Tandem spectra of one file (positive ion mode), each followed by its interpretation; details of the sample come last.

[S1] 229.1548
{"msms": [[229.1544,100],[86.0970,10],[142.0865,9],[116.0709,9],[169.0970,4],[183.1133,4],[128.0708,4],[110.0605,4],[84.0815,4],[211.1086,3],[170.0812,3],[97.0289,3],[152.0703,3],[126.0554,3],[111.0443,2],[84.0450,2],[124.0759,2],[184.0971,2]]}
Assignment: Tentative composition C11H21N2O3+. This spectrum alone may not be enough to confirm it. Retention time: 0.9 min.
Assigned peaks: 229.1544 C11H21N2O3+ precursor | 184.0971 C9H14NO3+ loss of C2H7N | 183.1133 C9H15N2O2+ loss of C2H6O | 170.0812 C8H12NO3+ loss of C3H9N | 169.0970 C8H13N2O2+ loss of C3H8O | 152.0703 C8H10NO2+ loss of C3H11NO | 142.0865 C7H12NO2+ loss of C4H9NO | 128.0708 C6H10NO2+ loss of C5H11NO | 126.0554 C6H8NO2+ loss of C5H13NO | 124.0759 C7H10NO+ loss of C4H11NO2 | 116.0709 C5H10NO2+ loss of C6H11NO | 111.0443 C6H7O2+ loss of C5H14N2O | 110.0605 C6H8NO+ loss of C5H13NO2 | 97.0289 C5H5O2+ loss of C6H16N2O | 86.0970 C5H12N+ loss of C6H9NO3 | 84.0815 C5H10N+ loss of C6H11NO3 | 84.0450 C4H6NO+ loss of C7H15NO2
Possible structures for C11H20N2O3 [M+H]+ (probability): H-Ile-Pro-OH, CCC(C)C(N)C(=O)N1CCCC1C(=O)O: 0.10 | Leucylproline, CC(C)CC(N)C(=O)N1CCCC1C(=O)O: 0.07 | something else: 0.83

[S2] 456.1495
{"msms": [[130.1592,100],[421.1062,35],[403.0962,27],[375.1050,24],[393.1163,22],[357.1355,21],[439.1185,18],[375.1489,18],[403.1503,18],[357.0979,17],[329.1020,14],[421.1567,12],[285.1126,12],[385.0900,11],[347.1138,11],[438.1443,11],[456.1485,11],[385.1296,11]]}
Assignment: Tentative composition C20H26NO11+. Retention time: 3.0 min.

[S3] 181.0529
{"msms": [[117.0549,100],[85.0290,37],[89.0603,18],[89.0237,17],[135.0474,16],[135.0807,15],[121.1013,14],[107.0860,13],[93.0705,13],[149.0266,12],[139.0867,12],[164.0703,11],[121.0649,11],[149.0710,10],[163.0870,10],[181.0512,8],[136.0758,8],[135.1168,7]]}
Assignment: Ion C6H13O4S+, likely [M+H]+ of C6H12O4S; structure open. Retention time: 1.0 min.
Assigned peaks: 181.0512 C6H13O4S+ precursor | 149.0266 C5H9O3S+ loss of CH4O | 135.0474 C5H11O2S+ loss of CH2O2 | 117.0549 C5H9O3+ loss of CH4OS | 89.0603 C4H9O2+ loss of C2H4O2S | 89.0237 C3H5O3+ loss of C3H8OS | 85.0290 C4H5O2+ loss of C2H8O2S

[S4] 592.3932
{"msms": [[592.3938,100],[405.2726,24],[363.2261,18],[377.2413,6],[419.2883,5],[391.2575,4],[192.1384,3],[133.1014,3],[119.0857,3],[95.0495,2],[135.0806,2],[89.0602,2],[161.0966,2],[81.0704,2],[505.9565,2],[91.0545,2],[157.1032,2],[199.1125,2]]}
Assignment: Low-mass fragments fit 135.0806 C9H11O+, 133.1014 C10H13+, 119.0857 C9H11+, 95.0495 C6H7O+, 91.0545 C7H7+, 89.0602 C4H9O2+, 81.0704 C6H9+. No confident formula. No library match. Retention time: 8.0 min.

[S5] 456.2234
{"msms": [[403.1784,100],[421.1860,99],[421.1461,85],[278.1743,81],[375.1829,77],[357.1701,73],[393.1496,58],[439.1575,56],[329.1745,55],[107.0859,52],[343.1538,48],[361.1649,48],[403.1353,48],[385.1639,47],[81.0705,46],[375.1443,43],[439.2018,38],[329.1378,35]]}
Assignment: Low-mass fragments fit 107.0859 C8H11+, 81.0705 C6H9+. No confident formula. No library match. Retention time: 6.0 min.

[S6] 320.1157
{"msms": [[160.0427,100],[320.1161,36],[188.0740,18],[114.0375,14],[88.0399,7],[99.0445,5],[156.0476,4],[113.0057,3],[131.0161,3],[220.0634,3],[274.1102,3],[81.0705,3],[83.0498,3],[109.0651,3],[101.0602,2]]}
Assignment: Ion C13H22NO6S+, likely [M+H]+ of C13H21NO6S; structure open. Likely class: Carboxylic acids and derivatives. Retention time: 3.8 min.
Assigned peaks: 320.1161 C13H22NO6S+ precursor | 188.0740 C8H14NO2S+ loss of C5H8O4 | 160.0427 C6H10NO2S+ loss of C7H12O4 | 114.0375 C5H8NS+ | 99.0445 C5H7O2+ | 88.0399 C3H6NO2+

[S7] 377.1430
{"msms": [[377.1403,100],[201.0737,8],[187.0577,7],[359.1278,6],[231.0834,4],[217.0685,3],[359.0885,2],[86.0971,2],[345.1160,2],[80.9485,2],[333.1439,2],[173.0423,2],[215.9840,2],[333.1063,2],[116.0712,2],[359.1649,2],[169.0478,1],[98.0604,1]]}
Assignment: Low-mass fragments fit 116.0712 C5H10NO2+, 98.0604 C5H8NO+, 86.0971 C5H12N+. Possible markers: 86.0971 (leucine or isoleucine immonium). No confident formula. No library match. Retention time: 0.8 min.

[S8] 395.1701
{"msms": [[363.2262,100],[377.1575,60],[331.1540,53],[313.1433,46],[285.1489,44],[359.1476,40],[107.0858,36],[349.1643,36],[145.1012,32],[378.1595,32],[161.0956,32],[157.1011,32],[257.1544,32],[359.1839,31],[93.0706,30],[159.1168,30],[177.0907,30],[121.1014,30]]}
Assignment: Losses from the precursor: CH2O2 + H2O to 331.1540. Low-mass fragments fit 159.1168 C12H15+, 157.1011 C12H13+, 145.1012 C11H13+, 121.1014 C9H13+, 107.0858 C8H11+, 93.0706 C7H9+. No confident formula. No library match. Retention time: 6.3 min.

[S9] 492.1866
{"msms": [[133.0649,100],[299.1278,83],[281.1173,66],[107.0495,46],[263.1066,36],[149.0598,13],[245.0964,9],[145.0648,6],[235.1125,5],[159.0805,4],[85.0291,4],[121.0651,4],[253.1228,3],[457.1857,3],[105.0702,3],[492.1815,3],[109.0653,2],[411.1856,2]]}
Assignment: [M+NH4]+ of C24H26O10; a weak lead is Enterolactone 3''-glucuronide, O=C1OCC(Cc2cccc(OC3OC(C(=O)O)C(O)C(O)C3O)c2)C1Cc1cccc(O)c1 or something close to it. Retention time: 5.6 min.
Assigned peaks: 299.1278 C18H19O4+ loss of C6H11NO6 | 281.1173 C18H17O3+ | 263.1066 C18H15O2+ | 245.0964 C18H13O+ | 235.1125 C17H15O+ | 159.0805 C11H11O+ | 149.0598 C9H9O2+ | 145.0648 C10H9O+ | 133.0649 C9H9O+ | 107.0495 C7H7O+
Possible structures for C24H26O10 [M+NH4]+ (probability): Enterolactone 3''-glucuronide, O=C1OCC(Cc2cccc(OC3OC(C(=O)O)C(O)C(O)C3O)c2)C1Cc1cccc(O)c1: 0.26 | Enterolactone 3'-glucuronide, O=C1OCC(Cc2cccc(O)c2)C1Cc1cccc(OC2OC(C(=O)O)C(O)C(O)C2O)c1: 0.24 | something else: 0.50

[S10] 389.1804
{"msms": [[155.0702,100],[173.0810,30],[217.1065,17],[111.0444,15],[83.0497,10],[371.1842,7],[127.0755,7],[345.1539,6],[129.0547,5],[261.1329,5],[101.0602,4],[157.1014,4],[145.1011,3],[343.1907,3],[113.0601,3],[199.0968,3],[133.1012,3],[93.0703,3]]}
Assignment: [M+H]+ of C18H28O9; a weak lead is 1,4,7,14,17-pentaoxacyclotricosane-8,13,18,23-tetrone, O=C1CCCCC(=O)OCCOC(=O)CCCCC(=O)OCCOCCO1 or something close to it. Retention time: 7.5 min.
Assigned peaks: 261.1329 C12H21O6+ loss of C6H8O3 | 173.0810 C8H13O4+ | 155.0702 C8H11O3+ | 129.0547 C6H9O3+ | 127.0755 C7H11O2+ | 111.0444 C6H7O2+ | 83.0497 C5H7O+
Possible structures (probability): 1,4,7,14,17-pentaoxacyclotricosane-8,13,18,23-tetrone, O=C1CCCCC(=O)OCCOC(=O)CCCCC(=O)OCCOCCO1 as [M+H]+: 0.22 | O=C(CCCCC(=O)OCCOC(=O)CCCCC(=O)OCCO)OCCO as [M+H-H2O]+: 0.05 | O=C(O)CCCCC(=O)OCCOCCOCCOC(=O)CCCCC(=O)O as [M+H-H2O]+: 0.04 | something else: 0.69

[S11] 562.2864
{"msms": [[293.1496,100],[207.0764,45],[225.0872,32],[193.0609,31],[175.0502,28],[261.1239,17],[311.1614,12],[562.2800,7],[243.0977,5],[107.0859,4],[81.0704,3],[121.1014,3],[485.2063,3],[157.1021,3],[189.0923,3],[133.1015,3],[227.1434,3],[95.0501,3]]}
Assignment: No confident formula. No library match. Retention time: 8.4 min.

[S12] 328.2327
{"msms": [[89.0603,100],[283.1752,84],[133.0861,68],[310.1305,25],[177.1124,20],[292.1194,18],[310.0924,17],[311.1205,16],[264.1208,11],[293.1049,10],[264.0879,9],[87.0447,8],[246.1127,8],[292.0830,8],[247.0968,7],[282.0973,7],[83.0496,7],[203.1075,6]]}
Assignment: Tentative composition C14H34NO7+. Retention time: 2.2 min.
Assigned peaks: 283.1752 C12H27O7+ loss of C2H7N | 177.1124 C8H17O4+ loss of C6H17NO3 | 133.0861 C6H13O3+ loss of C8H21NO4 | 89.0603 C4H9O2+ | 87.0447 C4H7O2+ | 83.0496 C5H7O+
Possible structures for C14H30O7 [M+NH4]+ (probability): CCOCCOCCOCCOCCOCCOCCO: 0.11 | CCC(O)COCCOCCOCCOCCOCCO: 0.04 | something else: 0.85

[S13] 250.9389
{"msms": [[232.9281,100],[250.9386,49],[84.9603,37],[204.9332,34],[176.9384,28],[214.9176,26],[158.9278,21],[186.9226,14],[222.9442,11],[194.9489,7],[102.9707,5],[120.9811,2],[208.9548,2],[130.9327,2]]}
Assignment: Likely inorganic or metal-containing ion. Retention time: 0.5 min.

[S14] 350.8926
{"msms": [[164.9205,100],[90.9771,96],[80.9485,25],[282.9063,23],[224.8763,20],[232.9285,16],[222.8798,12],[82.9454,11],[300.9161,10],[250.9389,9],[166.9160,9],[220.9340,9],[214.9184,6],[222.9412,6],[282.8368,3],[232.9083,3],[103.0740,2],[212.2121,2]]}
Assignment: Likely inorganic or metal-containing ion. Retention time: 0.6 min.

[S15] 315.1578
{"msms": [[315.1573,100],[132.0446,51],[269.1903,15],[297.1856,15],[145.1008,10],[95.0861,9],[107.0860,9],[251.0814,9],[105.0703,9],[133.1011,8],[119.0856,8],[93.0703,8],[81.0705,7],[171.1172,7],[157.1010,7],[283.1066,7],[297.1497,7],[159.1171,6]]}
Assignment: Low-mass fragments fit 171.1172 C13H15+, 159.1171 C12H15+, 157.1010 C12H13+, 133.1011 C10H13+, 119.0856 C9H11+, 107.0860 C8H11+, 105.0703 C8H9+, 95.0861 C7H11+, 93.0703 C7H9+, 81.0705 C6H9+. No confident formula. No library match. Retention time: 8.4 min.

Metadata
Source given for the study: environmental samples
Mass spectrometer: Q Exactive
Preparation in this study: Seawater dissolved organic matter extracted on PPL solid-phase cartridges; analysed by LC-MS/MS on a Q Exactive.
Extract: PPL solid phase extraction
Setting: coastal survey (MBHUI)
Material: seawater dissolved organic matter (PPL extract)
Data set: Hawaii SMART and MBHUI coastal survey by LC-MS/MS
Tags: DOM, Hawaii, Non-targeted LC-MS/MS
